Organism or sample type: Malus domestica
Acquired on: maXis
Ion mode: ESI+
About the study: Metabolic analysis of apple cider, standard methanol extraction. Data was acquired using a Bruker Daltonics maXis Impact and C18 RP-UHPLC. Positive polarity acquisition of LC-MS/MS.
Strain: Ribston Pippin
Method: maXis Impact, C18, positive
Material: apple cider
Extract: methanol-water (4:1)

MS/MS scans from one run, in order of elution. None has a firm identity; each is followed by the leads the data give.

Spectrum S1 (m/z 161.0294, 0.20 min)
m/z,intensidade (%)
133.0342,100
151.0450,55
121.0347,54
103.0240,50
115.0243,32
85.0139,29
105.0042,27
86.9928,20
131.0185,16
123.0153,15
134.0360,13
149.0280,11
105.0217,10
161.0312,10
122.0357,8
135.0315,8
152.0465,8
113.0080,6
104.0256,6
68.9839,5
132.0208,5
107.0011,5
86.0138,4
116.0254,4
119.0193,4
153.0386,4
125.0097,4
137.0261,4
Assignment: Reads as magnesium adduct ion (MgC4H9O5+). Confidence 0.82.

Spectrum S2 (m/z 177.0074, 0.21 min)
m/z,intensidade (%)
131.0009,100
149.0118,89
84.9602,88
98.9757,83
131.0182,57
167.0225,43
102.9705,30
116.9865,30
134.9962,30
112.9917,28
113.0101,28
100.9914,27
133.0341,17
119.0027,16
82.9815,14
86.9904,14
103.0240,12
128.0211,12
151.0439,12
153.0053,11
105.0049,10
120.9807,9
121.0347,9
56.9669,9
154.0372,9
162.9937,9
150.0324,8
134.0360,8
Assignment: Reads as calcium adduct ion (CaC4H9O5+). Confidence 0.78.

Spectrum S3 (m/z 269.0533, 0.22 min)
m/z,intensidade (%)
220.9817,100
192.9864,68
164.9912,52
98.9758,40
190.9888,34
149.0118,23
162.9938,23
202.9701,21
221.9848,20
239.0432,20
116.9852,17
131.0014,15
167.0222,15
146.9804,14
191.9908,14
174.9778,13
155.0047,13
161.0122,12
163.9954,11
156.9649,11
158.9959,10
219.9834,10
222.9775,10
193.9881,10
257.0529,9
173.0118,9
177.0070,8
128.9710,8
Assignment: Reads as calcium adduct ion (CaC6H14N4O4Na+). Confidence 0.57.

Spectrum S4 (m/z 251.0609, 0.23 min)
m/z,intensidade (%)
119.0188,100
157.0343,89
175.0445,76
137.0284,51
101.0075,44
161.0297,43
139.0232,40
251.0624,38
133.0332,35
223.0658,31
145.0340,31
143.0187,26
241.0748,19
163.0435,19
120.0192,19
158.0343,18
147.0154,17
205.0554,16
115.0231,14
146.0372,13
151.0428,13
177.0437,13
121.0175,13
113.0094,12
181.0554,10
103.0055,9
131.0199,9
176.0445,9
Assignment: Neutral losses: CO to 223.0658, CH2O2 to 205.0554, C5H8O4 to 119.0188. No confident formula. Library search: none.

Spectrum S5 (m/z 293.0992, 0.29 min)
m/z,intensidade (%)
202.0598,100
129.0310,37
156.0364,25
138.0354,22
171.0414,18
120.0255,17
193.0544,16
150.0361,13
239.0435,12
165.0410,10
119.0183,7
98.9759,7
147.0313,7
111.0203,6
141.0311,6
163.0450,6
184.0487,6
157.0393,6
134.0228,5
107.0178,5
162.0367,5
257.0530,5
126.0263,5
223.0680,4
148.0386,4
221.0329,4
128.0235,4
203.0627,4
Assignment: No confident formula. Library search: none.

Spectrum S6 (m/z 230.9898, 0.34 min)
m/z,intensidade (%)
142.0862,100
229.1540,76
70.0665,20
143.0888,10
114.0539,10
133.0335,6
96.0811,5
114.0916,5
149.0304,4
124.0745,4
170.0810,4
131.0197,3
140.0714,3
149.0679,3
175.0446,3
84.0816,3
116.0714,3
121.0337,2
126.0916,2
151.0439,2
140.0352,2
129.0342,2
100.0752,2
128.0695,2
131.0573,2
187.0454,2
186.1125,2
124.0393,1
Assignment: No confident formula. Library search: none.

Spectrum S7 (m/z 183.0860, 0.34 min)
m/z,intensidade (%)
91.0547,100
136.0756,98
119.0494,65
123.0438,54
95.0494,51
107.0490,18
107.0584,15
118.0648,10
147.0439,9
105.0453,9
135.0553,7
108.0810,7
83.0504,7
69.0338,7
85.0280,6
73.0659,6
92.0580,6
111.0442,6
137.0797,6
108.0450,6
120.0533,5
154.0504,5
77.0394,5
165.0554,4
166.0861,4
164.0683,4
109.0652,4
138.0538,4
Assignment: Composition C6H15O6+; not identified further. Much of the strong signal is not assigned to this ion.

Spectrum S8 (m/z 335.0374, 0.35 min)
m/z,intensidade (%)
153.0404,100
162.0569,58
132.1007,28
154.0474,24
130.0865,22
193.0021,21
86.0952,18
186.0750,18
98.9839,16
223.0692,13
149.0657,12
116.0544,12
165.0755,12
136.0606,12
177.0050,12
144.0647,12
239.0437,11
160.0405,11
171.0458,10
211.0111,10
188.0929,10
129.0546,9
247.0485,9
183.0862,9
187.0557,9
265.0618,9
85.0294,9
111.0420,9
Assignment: By mass alone: 144.0647 C6H10NO3+, 130.0865 C6H12NO2+, 129.0546 C6H9O3+. No confident formula. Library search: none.
